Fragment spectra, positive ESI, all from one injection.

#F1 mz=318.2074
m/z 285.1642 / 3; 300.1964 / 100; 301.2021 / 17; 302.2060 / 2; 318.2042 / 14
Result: Tentative composition C19H28NO3+. This scan alone may not settle the call. Retention time: 204 s.
Peaks: 318.2042 precursor | 300.1964 C19H26NO2+ (loss of H2O)

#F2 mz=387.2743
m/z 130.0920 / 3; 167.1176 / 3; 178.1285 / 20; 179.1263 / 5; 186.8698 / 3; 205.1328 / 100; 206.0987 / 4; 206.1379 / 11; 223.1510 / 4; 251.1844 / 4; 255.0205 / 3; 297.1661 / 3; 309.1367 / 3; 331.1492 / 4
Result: Tentative composition C20H36N4NaO2+. This scan alone may not settle the call. Retention time: 212 s.
Peaks: 205.1328 C12H17N2O+ | 179.1263 C7H16N4Na+

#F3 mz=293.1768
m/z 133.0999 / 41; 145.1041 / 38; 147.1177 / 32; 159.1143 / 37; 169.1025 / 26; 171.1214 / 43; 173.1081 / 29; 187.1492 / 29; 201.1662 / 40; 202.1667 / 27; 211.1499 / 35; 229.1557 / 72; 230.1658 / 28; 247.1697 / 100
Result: The ion is C17H25O4+. This scan alone may not settle the call. Some main peaks are unassigned, so the spectrum may be mixed. Retention time: 244 s.

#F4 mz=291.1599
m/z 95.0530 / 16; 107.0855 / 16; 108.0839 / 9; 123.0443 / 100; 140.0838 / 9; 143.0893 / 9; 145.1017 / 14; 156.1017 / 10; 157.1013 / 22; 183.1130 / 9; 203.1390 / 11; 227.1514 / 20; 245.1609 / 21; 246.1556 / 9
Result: Tentative composition C17H23O4+. Retention time: 258 s.
Peaks: 157.1013 C12H13+ | 145.1017 C11H13+ | 123.0443 C7H7O2+ | 107.0855 C8H11+

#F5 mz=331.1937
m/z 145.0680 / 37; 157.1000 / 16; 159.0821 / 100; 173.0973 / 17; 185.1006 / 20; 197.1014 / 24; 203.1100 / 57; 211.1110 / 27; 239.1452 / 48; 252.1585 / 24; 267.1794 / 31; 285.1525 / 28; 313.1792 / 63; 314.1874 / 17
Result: Neutral losses: C2H6O to 285.1525, CH2O2 + H2O to 267.1794. Retention time: 273 s.

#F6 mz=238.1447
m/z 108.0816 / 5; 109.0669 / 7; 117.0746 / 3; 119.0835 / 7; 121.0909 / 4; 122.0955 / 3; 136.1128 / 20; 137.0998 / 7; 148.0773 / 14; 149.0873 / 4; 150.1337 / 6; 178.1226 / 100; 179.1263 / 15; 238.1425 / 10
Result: Tentative composition C13H20NO3+. This scan alone may not settle the call. Retention time: 277 s.
Peaks: 238.1425 precursor | 178.1226 C11H16NO+ (loss of C2H4O2) | 136.1128 C9H14N+ | 108.0816 C7H10N+

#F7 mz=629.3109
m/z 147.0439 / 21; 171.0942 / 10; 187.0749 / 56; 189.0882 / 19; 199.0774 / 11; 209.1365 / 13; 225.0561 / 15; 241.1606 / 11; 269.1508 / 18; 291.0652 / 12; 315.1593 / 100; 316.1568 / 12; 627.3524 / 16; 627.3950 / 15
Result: Tentative composition C38H45O8+. This ion alone may not settle the call. Retention time: 281 s.
Peaks: 315.1593 C19H23O4+ | 291.0652 C18H11O4+ | 269.1508 C18H21O2+ | 225.0561 C14H9O3+ | 209.1365 C9H21O5+ | 187.0749 C12H11O2+ | 147.0439 C9H7O2+

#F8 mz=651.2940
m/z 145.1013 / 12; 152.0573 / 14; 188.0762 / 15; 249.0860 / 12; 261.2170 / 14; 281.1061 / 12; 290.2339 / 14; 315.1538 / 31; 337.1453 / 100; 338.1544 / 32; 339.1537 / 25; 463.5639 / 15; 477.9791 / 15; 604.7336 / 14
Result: Tentative composition C38H44NaO8+. This ion alone may not settle the call. Retention time: 281 s.
Peaks: 339.1537 C19H24NaO4+ | 337.1453 C21H21O4+ | 315.1538 C17H24NaO4+ | 261.2170 C16H30NaO+ | 249.0860 C15H14NaO2+ | 145.1013 C11H13+

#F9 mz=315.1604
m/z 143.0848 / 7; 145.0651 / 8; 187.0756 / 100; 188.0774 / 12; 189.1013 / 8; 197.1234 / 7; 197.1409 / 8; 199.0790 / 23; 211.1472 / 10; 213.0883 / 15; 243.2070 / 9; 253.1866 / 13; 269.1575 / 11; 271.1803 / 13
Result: Tentative composition C19H23O4+. Retention time: 283 s.
Peaks: 211.1472 C16H19+ | 187.0756 C12H11O2+ | 145.0651 C10H9O+ | 143.0848 C11H11+
Ranked candidates for C19H22O4 [M+H]+: 0.38 CC(=O)c1ccc2c(c1)C(=O)CC1C(C)(C(=O)O)CCCC21C | 0.62 something else

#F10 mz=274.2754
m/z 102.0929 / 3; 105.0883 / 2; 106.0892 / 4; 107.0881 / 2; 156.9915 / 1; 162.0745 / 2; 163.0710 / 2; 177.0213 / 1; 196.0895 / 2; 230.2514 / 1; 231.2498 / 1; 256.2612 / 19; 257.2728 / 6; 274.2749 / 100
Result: Tentative composition C16H36NO2+. Retention time: 296 s.
Peaks: 274.2749 precursor | 256.2612 C16H34NO+ (loss of H2O)

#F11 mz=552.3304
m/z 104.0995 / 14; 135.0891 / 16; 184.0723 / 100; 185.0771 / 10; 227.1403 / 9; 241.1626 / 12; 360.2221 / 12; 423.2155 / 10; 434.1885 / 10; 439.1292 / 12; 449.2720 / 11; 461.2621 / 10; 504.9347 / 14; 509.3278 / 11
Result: Tentative composition C26H51NO9P+. Retention time: 300 s.
Peaks: 461.2621 C23H42O7P+ (loss of C3H9NO2) | 423.2155 C19H36O8P+ | 227.1403 C9H24O4P+ | 184.0723 C5H15NO4P+

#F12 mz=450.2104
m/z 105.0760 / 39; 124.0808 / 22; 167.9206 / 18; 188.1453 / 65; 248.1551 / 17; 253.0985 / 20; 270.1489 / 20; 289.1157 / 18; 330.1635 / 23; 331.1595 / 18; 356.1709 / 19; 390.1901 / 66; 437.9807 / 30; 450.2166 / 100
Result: Neutral losses: C2H4O2 to 390.1901, C6H12O6 to 270.1489. Retention time: 303 s.

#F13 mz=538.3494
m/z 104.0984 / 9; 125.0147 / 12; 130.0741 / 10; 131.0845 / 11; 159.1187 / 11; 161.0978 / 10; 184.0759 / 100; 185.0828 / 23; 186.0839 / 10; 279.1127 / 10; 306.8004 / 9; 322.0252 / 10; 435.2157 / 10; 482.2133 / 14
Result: C26H53NO8P+; most likely C26H52NO8P as [M+H]+. No structure assigned. Likely class: Glycerophospholipids. Retention time: 306 s.
Peaks: 279.1127 C15H20O3P+ | 184.0759 C12H10NO+ | 131.0845 C10H11+

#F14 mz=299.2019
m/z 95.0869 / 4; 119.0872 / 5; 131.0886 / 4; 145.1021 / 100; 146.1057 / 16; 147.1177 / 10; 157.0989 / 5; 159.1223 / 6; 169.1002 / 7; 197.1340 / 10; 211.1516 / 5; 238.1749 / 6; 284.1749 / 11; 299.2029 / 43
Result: The ion is C20H27O2+. This scan alone may not settle the call. Retention time: 307 s.
Peaks: 299.2029 precursor | 169.1002 C13H13+ | 147.1177 C11H15+ | 145.1021 C11H13+

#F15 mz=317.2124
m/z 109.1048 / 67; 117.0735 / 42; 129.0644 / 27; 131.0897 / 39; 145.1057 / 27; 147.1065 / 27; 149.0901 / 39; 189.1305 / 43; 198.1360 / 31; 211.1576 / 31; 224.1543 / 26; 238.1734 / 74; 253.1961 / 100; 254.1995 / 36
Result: The ion is C20H29O3+. This scan alone may not settle the call. Some main peaks are unassigned, so the spectrum may be mixed. Retention time: 309 s.

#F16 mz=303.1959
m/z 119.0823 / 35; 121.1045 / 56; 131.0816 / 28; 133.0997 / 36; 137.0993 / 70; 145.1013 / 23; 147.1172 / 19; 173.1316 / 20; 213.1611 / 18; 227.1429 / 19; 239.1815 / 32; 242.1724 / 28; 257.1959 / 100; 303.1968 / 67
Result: The ion is C19H27O3+. Some main peaks are unassigned, so the spectrum may be mixed. Retention time: 324 s.

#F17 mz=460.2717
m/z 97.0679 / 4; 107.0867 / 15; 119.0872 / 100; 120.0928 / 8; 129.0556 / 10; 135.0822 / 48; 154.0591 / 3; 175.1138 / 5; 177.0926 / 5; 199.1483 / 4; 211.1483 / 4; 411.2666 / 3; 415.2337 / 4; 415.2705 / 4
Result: The ion is C26H38NO6+. This scan alone may not settle the call. Some main peaks are unassigned, so the spectrum may be mixed. Retention time: 325 s.

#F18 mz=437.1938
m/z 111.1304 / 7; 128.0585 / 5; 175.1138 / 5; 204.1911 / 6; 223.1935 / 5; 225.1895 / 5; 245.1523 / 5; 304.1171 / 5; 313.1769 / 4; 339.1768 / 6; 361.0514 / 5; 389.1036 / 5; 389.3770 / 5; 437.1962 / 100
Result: Tentative composition C24H30NaO6+. This ion alone may not settle the call. Retention time: 326 s.

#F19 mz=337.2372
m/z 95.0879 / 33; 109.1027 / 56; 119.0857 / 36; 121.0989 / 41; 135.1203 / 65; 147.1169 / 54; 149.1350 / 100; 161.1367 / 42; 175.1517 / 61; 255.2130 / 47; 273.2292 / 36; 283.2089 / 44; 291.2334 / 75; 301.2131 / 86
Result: Tentative composition C20H33O4+. This scan alone may not settle the call. Some main peaks are unassigned, so the spectrum may be mixed. Retention time: 333 s.

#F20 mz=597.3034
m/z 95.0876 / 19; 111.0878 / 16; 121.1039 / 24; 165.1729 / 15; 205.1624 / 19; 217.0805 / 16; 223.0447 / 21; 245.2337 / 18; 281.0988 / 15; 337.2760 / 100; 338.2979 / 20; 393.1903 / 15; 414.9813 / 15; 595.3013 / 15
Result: Tentative composition C27H50O12P+. Some main peaks are unassigned, so the spectrum may be mixed. Retention time: 333 s.

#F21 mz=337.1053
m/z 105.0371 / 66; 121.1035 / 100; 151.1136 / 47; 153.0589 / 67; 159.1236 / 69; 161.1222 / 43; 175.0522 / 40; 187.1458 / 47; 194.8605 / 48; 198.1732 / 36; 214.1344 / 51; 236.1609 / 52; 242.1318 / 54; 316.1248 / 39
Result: The ion is C18H18NaO5+. This ion alone may not settle the call. Retention time: 338 s.

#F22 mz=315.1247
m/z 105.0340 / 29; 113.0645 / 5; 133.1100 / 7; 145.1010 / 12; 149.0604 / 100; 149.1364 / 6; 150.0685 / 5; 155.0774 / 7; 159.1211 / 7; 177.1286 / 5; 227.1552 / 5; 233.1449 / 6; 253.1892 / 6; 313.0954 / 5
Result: Tentatively Diethylene glycol dibenzoate, O=C(OCCOCCOC(=O)c1ccccc1)c1ccccc1 or a related isomer (C18H18O5, [M+H]+). Retention time: 340 s.
Peaks: 149.0604 C9H9O2+ | 145.1010 C11H13+ | 105.0340 C7H5O+
Ranked candidates for C18H18O5 [M+H]+: 0.43 Diethylene glycol dibenzoate, O=C(OCCOCCOC(=O)c1ccccc1)c1ccccc1 | 0.57 something else

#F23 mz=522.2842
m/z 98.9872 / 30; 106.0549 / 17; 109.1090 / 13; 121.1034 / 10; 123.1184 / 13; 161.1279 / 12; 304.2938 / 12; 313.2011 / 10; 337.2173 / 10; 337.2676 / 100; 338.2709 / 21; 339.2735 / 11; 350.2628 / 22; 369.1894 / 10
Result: A weak lead: LPS 18:2, C24H44NO9P, [M+H]+. Retention time: 343 s.
Peaks: 337.2173 C23H29O2+ | 313.2011 C17H29O5+

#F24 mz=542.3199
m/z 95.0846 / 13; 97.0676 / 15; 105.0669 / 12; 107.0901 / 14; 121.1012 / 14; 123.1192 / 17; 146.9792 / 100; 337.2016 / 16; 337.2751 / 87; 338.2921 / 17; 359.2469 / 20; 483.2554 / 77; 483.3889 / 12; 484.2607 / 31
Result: Tentative composition C26H50NNaO7P+. Retention time: 345 s.

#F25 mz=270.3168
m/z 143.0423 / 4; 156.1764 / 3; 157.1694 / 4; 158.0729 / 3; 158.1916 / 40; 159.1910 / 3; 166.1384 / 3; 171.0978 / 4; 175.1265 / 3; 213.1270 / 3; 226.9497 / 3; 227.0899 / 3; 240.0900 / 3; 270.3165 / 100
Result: The ion is C18H40N+. This scan alone may not settle the call. Retention time: 346 s.

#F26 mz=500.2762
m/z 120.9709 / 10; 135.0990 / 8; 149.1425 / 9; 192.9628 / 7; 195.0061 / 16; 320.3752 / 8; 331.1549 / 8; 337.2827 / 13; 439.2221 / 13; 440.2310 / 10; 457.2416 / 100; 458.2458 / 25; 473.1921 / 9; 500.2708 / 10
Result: C28H34N7O2+; most likely C28H33N7O2 as [M+H]+. No structure assigned. Some main peaks are unassigned, so the spectrum may be mixed. Retention time: 349 s.

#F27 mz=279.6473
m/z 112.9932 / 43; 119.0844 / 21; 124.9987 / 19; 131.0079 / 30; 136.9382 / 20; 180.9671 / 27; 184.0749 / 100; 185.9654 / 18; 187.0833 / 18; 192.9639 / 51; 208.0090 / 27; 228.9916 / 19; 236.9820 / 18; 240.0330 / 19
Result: No annotation. Retention time: 351 s.

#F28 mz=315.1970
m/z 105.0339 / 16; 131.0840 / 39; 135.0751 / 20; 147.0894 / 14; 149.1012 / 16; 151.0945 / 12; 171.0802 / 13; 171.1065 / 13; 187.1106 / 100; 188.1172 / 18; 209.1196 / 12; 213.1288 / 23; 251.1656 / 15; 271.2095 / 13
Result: Tentative composition C20H27O3+. Retention time: 354 s.

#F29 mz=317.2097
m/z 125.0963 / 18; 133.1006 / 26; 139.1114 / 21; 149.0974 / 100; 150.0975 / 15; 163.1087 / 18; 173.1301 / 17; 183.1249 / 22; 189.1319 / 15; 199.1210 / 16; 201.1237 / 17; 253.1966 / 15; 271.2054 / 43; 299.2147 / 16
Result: C20H29O3+; most likely C20H28O3 as [M+H]+. No structure assigned. Retention time: 359 s.

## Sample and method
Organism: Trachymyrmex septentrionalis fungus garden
Acquired on: maXis
Preparation in this study: Fungus garden extracted with DCM:MeOH 2:1; UPLC on Kinetex 1.7 um C18 column (50x2.1 mm) with maXis Q-TOF (Bruker) ESI MS/MS.
Sample: method: C18 UHPLC, maXis Q-TOF ESI; extract: DCM:MeOH 2:1; material: fungus garden
Title: 20180213 NSF FGA metadata MassIVE
Repository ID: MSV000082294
